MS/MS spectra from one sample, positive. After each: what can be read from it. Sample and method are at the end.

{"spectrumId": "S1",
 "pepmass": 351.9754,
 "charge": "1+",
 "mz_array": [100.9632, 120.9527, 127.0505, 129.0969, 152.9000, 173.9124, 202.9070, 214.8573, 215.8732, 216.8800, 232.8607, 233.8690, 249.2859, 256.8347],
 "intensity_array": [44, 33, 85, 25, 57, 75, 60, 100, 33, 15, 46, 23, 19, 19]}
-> Likely inorganic or metal-containing ion. (p = 0.65). tR 40.3 min.

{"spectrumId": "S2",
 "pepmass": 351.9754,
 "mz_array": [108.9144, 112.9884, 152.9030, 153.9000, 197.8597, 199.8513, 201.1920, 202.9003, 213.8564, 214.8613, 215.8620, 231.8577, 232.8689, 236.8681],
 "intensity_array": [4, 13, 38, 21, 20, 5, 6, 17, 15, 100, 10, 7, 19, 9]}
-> Likely inorganic or metal-containing ion. (p = 0.65). tR 40.9 min.

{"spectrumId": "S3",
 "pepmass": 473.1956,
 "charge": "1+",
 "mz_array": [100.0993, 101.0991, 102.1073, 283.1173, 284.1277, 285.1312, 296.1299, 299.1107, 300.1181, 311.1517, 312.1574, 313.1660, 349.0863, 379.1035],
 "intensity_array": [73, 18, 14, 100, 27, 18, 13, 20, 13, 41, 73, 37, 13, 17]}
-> Likely formula C22H28N6O4S ([M+H]+, ion C22H29N6O4S+). (p = 0.72). tR 17.7 min.
Chance of each structure for C22H28N6O4S [M+H]+: CCCc1nc(C)c2c(=O)[nH]c(-c3cc(S(=O)(=O)N4C=CN(C)CC4)ccc3OCC)nn12 (in silico), p=11%; something else, p=89%

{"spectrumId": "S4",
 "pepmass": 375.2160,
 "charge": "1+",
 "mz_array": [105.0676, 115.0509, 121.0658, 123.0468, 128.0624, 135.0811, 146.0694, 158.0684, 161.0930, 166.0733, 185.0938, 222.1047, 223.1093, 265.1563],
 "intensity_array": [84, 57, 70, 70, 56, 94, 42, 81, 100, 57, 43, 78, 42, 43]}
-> Tentative composition C22H31O5+. Much of the strong signal is not assigned to this ion. tR 20.9 min.

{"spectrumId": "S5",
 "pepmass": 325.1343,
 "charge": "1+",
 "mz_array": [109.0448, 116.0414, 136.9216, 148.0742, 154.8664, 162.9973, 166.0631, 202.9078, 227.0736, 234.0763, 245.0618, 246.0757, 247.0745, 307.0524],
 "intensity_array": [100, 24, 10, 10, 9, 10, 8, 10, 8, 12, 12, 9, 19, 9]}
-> Likely formula C19H17FN2O2 ([M+H]+, ion C19H18FN2O2+). (p = 0.81). tR 16.9 min.
Chance of each structure for C19H17FN2O2 [M+H]+: N#Cc1ccc2c(c1)COC2(CCCNC=O)c1ccc(F)cc1 (in silico), p=11%; something else, p=89%

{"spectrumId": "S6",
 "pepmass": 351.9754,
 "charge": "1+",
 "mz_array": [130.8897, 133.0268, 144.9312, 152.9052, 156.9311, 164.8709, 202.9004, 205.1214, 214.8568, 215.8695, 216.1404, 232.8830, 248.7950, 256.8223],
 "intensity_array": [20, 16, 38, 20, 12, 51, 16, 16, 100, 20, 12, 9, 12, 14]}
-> Likely inorganic or metal-containing ion. (p = 0.65). tR 43.0 min.

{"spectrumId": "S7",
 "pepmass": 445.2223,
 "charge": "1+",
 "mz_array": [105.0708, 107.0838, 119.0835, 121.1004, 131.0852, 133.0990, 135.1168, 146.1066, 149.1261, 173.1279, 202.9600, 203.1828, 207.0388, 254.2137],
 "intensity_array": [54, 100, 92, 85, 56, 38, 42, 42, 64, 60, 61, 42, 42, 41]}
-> Tentative composition C25H33O7+. This scan alone may not settle the call. Much of the strong signal is not assigned to this ion. tR 34.8 min.

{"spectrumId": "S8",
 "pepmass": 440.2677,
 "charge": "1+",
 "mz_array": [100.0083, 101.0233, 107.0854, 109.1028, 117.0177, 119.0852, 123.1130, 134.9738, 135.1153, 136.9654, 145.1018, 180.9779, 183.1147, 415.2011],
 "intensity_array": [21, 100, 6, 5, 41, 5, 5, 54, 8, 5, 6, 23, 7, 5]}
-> Tentatively Docusate, CCCCC(CC)COC(=O)CC(C(=O)OCC(CC)CCCC)S(=O)(=O)O (C20H38O7S, [M+NH4]+). (p = 0.61). tR 34.6 min.
Chance of each structure for C20H38O7S [M+NH4]+: Docusate, CCCCC(CC)COC(=O)CC(C(=O)OCC(CC)CCCC)S(=O)(=O)O, p=61%; something else, p=39%

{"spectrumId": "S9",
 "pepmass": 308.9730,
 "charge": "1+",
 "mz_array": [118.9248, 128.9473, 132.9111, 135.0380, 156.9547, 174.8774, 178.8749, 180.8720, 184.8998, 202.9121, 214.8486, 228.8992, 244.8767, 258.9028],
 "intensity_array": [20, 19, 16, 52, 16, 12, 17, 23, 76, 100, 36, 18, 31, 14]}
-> Likely inorganic or metal-containing ion. (p = 0.65). tR 38.9 min.

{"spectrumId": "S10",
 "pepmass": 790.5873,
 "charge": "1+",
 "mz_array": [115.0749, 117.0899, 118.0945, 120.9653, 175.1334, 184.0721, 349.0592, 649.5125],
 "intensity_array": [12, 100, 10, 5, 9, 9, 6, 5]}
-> Tentative composition C39H84NO14+. This scan alone may not settle the call. tR 35.0 min.

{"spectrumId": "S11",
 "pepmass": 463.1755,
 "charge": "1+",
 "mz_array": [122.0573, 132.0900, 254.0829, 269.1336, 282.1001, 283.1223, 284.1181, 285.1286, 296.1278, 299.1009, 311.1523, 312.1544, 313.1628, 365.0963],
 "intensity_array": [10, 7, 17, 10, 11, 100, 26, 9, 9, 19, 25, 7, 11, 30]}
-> Tentative composition C20H27N6O5S+. This scan alone may not settle the call. (p = 0.72). tR 21.1 min.
Chance of each structure for C20H26N6O5S [M+H]+: CCCc1nc(C)c2c(=O)[nH]c(-c3cc(S(=O)(=O)NCCNC=O)ccc3OCC)nn12 (in silico), p=13%; something else, p=87%

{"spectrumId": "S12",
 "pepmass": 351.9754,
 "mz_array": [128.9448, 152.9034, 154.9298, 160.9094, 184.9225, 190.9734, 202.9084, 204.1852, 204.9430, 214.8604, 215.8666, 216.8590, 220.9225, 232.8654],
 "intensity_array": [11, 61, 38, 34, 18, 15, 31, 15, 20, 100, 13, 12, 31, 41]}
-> Likely inorganic or metal-containing ion. (p = 0.65). tR 38.8 min.

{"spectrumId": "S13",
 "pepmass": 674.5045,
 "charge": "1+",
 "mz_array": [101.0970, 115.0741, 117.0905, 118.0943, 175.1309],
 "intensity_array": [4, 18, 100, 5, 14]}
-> Tentatively PPG (11), CC(O)COC(C)COC(C)COC(C)COC(C)COC(C)COC(C)COC(C)COC(C)COC(C)COC(C)CO (C33H68O12, [M+NH4]+). Likely class: Organooxygen compounds. This scan alone may not settle the call. (p = 0.63). tR 34.5 min.
Chance of each structure for C33H68O12 [M+NH4]+: PPG (11), CC(O)COC(C)COC(C)COC(C)COC(C)COC(C)COC(C)COC(C)COC(C)COC(C)COC(C)CO, p=63%; something else, p=37%

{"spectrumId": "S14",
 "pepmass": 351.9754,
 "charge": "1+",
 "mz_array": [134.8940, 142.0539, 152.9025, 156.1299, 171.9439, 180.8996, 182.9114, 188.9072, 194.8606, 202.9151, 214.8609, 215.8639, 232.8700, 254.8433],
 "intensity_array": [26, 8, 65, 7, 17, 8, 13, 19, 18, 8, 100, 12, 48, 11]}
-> Likely inorganic or metal-containing ion. (p = 0.65). tR 42.6 min.

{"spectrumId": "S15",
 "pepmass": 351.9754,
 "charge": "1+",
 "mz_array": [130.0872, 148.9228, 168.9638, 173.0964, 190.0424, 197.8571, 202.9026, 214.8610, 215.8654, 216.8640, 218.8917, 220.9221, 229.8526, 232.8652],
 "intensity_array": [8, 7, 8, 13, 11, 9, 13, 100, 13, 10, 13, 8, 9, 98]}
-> Likely inorganic or metal-containing ion. (p = 0.65). tR 11.2 min.

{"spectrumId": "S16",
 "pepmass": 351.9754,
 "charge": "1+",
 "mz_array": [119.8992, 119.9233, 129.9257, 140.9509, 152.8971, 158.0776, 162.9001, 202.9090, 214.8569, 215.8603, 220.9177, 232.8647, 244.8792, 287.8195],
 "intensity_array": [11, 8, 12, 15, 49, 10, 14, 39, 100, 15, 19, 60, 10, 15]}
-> Likely inorganic or metal-containing ion. (p = 0.80). tR 39.6 min.

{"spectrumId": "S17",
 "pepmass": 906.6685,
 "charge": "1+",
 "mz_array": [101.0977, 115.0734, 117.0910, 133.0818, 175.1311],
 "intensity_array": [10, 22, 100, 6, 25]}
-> Likely CC(O)COC(C)COC(C)COC(C)COC(C)COC(C)COC(C)COC(C)COC(C)COC(C)COC(C)COC(C)COC(C)COC(C)COC(C)CO (C45H92O16, [M+NH4]+). (p = 0.71). tR 35.6 min.
Chance of each structure for C45H92O16 [M+NH4]+: CC(O)COC(C)COC(C)COC(C)COC(C)COC(C)COC(C)COC(C)COC(C)COC(C)COC(C)COC(C)COC(C)COC(C)COC(C)CO, p=71%; something else, p=29%

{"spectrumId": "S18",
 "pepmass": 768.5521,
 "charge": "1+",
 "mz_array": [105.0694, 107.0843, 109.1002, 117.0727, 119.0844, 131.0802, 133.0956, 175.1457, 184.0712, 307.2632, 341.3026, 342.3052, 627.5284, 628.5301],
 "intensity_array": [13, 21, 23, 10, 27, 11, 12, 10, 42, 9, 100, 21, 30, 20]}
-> The ion is C43H79NO8P+. tR 35.6 min.

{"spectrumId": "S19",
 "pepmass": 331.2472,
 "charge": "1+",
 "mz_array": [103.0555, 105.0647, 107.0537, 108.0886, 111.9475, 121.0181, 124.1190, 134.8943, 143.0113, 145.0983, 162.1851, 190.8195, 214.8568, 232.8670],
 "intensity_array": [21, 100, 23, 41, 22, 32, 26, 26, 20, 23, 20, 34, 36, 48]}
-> Tentative composition C18H35O5+. This scan alone may not settle the call. Much of the strong signal is not assigned to this ion. tR 22.9 min.

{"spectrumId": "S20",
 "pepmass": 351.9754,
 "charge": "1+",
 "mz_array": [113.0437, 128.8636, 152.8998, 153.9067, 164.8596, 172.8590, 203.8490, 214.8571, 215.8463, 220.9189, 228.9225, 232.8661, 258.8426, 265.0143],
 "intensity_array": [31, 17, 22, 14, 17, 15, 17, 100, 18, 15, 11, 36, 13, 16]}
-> Likely inorganic or metal-containing ion. (p = 0.65). tR 42.0 min.

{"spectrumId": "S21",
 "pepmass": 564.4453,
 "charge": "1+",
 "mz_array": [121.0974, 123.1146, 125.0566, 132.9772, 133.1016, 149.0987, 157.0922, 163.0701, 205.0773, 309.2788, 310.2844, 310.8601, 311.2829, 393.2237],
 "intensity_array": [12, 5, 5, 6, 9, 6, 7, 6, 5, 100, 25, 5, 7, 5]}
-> Tentative composition C30H62NO8+. This scan alone may not settle the call. (p = 0.75). tR 38.1 min.

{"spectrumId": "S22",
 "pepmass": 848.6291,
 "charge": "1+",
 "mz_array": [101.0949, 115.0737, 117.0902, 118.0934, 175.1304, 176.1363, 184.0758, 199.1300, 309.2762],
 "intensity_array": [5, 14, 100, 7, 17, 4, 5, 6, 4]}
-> Likely CC(O)COC(C)COC(C)COC(C)COC(C)COC(C)COC(C)COC(C)COC(C)COC(C)COC(C)COC(C)COC(C)COC(C)CO (C42H86O15, [M+NH4]+). (p = 0.72). tR 35.3 min.
Chance of each structure for C42H86O15 [M+NH4]+: CC(O)COC(C)COC(C)COC(C)COC(C)COC(C)COC(C)COC(C)COC(C)COC(C)COC(C)COC(C)COC(C)COC(C)CO, p=72%; something else, p=28%

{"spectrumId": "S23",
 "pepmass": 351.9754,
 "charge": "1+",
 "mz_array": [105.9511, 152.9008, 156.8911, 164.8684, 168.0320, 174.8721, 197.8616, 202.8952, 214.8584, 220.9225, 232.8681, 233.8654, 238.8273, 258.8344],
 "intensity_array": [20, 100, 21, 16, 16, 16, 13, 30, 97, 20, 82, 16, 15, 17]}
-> Likely inorganic or metal-containing ion. (p = 0.65). tR 41.5 min.

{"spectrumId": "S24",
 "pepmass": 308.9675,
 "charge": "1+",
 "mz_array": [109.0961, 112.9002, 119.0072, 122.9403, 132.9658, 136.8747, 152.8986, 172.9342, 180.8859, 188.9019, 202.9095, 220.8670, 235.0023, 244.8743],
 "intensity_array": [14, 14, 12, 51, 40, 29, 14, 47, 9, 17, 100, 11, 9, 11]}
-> Likely inorganic or metal-containing ion. (p = 0.65). tR 39.6 min.

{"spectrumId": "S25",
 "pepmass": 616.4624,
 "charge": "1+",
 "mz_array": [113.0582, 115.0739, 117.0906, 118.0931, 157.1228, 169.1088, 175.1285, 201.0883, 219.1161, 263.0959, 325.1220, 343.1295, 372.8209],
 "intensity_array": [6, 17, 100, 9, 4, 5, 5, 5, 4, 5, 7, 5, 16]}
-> Tentative composition C30H66NO11+. (p = 0.51). tR 34.2 min.
Chance of each structure for C30H62O11 [M+NH4]+: PPG (10), CC(O)COC(C)COC(C)COC(C)COC(C)COC(C)COC(C)COC(C)COC(C)COC(C)CO, p=21%; something else, p=79%

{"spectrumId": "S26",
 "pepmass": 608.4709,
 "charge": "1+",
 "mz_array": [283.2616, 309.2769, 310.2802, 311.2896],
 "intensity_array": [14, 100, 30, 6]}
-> Likely formula C32H62O9 ([M+NH4]+, ion C32H66NO9+). tR 37.4 min.

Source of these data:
Sample origin: Homo sapiens
Acquired on: 6530 QTOF
This injection: time: 1 h
Dataset: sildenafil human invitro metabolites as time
Keywords: sildenafil, metabolism
